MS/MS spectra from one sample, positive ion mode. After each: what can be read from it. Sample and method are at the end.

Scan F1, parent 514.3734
strong (>30%): 71.0495 [C4H7O+] 81.0701 [C6H9+] 85.0648 [C5H9O+] 93.0698 [C7H9+] 95.0854 [C7H11+] 99.0440 [C5H7O2+] 99.0803 [C6H11O+] 107.0854 [C8H11+] 109.0649 [C7H9O+] 121.1011 [C9H13+] 123.0803 [C8H11O+] 125.0960 [C8H13O+] 127.1117 [C8H15O+] 133.1012 [C10H13+] 137.0960 [C9H13O+] 149.0961 [C10H13O+] 155.1065 [C9H15O2+] 163.1119 [C11H15O+] 165.1275 [C11H17O+] 167.1066 [C10H15O2+] 183.1016 [C10H15O3+] 461.3289
ID: Tentative composition C28H52NO7+. This spectrum alone may not be enough to confirm it. It comes off at 3.9 min.

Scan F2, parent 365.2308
strong (>30%): 193.1223 [C12H17O2+] 365.2304 [C21H33O5+ precursor]
medium (5-30%): 67.0545 [C5H7+] 71.0858 [C5H11+] 81.0699 [C6H9+] 93.0699 [C7H9+] 95.0855 [C7H11+] 99.0440 [C5H7O2+] 99.0803 [C6H11O+] 107.0854 [C8H11+] 109.1012 [C8H13+] 121.1010 [C9H13+] 125.0961 [C8H13O+] 135.0806 [C9H11O+] 151.1116 [C10H15O+] 165.0909 [C10H13O2+] 171.1016 [C9H15O3+] 211.0939 237.1097 249.1093 249.1461 291.1946 [C18H27O3+ (C3H6O2 lost)]
ID: Ion formula C21H33O5+; adduct and structure open. This scan alone may not settle the call. It comes off at 4.0 min.

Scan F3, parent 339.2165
strong (>30%): 71.0858 [C5H11+] 73.0286 [C3H5O2+] 81.0699 [C6H9+] 93.0700 [C7H9+] 95.0854 [C7H11+] 99.0804 [C6H11O+] 107.0856 [C8H11+] 109.0648 [C7H9O+] 109.1010 [C8H13+] 121.1010 [C9H13+] 123.0804 [C8H11O+] 125.0962 [C8H13O+] 135.0807 [C9H11O+] 137.0962 [C9H13O+] 151.0753 [C9H11O2+] 151.1116 [C10H15O+] 165.0910 [C10H13O2+] 191.1066 [C12H15O2+] 193.1222 [C12H17O2+] 205.1230 [C13H17O2+] 289.1781 339.2141 [C19H31O5+ precursor]
ID: C19H31O5+; most likely C19H30O5 as [M+H]+. No structure assigned. It comes off at 4.0 min.

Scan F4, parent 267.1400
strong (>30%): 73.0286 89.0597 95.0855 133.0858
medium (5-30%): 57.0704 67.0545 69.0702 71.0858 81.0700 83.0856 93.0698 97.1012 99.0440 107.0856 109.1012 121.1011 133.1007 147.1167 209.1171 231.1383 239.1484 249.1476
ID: Small ions: 147.1167 C11H15+, 133.1007 C10H13+, 121.1011 C9H13+, 109.1012 C8H13+, 107.0856 C8H11+, 99.0440 C5H7O2+, 97.1012 C7H13+, 95.0855 C7H11+, 93.0698 C7H9+, 89.0597 C4H9O2+, 83.0856 C6H11+, 81.0700 C6H9+, 73.0286 C3H5O2+, 71.0858 C5H11+, 69.0702 C5H9+, 67.0545 C5H7+, 57.0704 C4H9+. It comes off at 3.9 min.

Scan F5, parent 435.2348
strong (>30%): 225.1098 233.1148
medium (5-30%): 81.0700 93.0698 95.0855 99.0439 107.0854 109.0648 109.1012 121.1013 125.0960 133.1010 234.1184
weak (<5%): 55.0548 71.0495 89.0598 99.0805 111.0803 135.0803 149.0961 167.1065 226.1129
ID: Candidate ion formulas, none certain: C22H36NaO7+, score 0.22. Small ions: 133.1010 C10H13+, 125.0960 C8H13O+, 121.1013 C9H13+, 109.1012 C8H13+, 109.0648 C7H9O+, 107.0854 C8H11+, 99.0439 C5H7O2+, 95.0855 C7H11+, 93.0698 C7H9+, 81.0700 C6H9+. It comes off at 4.0 min.

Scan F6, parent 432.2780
strong (>30%): 89.0597 [C4H9O2+ (piece *CCOCCO)] 133.0859 [C6H13O3+ (piece *CCOCCOCCO)]
medium (5-30%): 87.0441 [C4H7O2+] 119.0856 [C9H11+] 135.0807 [C9H11O+] 177.1122 [C8H17O4+ (piece *CCOCCOCCOCCO)] 415.2535 [C18H39O10+ (NH3 lost)]
weak (<5%): 59.0496 71.0495 81.0699 93.0700 [C7H9+] 95.0854 [C7H11+] 97.0649 97.1011 99.0439 [C5H7O2+] 99.0805 107.0856 [C8H11+] 109.0649 109.1013 121.1011 123.0805 [C8H11O+] 125.0960 [C8H13O+]
ID: Likely Nonaethylene glycol, OCCOCCOCCOCCOCCOCCOCCOCCOCCO (C18H38O10, [M+NH4]+). It comes off at 3.9 min.
Candidates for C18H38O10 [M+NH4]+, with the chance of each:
Nonaethylene glycol, OCCOCCOCCOCCOCCOCCOCCOCCOCCO 83%
other 17%

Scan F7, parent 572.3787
strong (>30%): 59.0495 [C3H7O+] 71.0494 [C4H7O+] 81.0701 [C6H9+] 83.0491 [C5H7O+] 85.0649 [C5H9O+] 93.0699 [C7H9+] 95.0855 [C7H11+] 99.0440 [C5H7O2+] 107.0855 [C8H11+] 109.0648 [C7H9O+] 109.1011 [C8H13+] 111.0803 [C7H11O+] 123.0805 [C8H11O+] 125.0961 [C8H13O+] 127.1119 [C8H15O+] 133.1010 [C10H13+] 143.1066 [C8H15O2+] 149.0962 [C10H13O+] 151.1116 [C10H15O+]
medium (5-30%): 95.0491 [C6H7O+] 97.1012 [C7H13+] 121.1011 [C9H13+]
ID: Tentative composition C30H54NO9+. This spectrum alone may not be enough to confirm it. It comes off at 4.0 min.

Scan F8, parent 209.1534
strong (>30%): 71.0494 [C4H7O+] 81.0700 [C6H9+] 84.9598 87.0441 [C4H7O2+] 93.0699 [C7H9+] 95.0854 [C7H11+] 99.0439 [C5H7O2+] 99.0803 [C6H11O+] 107.0855 [C8H11+] 109.0647 [C7H9O+] 109.1013 [C8H13+] 121.1011 [C9H13+ (C4H8O2 lost)] 123.0803 [C8H11O+ (C5H10O lost)] 133.1010 [C10H13+ (C3H8O2 lost)] 143.9967 149.1323 [C11H17+ (C2H4O2 lost)] 150.0662 151.1117 [C10H15O+ (C3H6O lost)] 168.0768 173.1321 [C13H17+ (2 H2O lost)] 175.0963 209.1535 [C13H21O2+ precursor]
ID: C13H21O2+; most likely C13H20O2 as [M+H]+. No structure assigned. It comes off at 3.9 min.
Candidates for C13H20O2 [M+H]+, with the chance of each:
CC(=O)C=CC12OC1(C)CCCC2(C)C 14%
hydroxy-beta-ionone, CC(=O)C=CC1=C(C)CC(O)CC1(C)C 9%
other 77%

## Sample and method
Source given for the study: environmental samples
Instrument: Q Exactive
Preparation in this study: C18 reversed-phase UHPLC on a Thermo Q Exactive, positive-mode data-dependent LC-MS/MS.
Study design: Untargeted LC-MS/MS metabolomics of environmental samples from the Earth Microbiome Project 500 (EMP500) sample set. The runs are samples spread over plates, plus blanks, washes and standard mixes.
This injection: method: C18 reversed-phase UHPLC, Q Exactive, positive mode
Dataset: EMP 500 Metabolomics
